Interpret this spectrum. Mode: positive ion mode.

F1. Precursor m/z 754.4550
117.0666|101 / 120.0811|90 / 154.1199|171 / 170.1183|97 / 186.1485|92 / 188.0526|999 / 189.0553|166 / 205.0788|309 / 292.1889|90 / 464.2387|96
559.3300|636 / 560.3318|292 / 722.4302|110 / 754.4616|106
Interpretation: Precursor loses CH4O to 722.4302. Fragments with one fitting formula: 170.1183 C9H16NO2+, 120.0811 C8H10N+. No formula scored well. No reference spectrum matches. It comes off at 298 s.

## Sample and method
Sample origin: Cyanobacteria
Acquired on: maXis
Dataset: Cyanobacteria Plate 32 33 34
MassIVE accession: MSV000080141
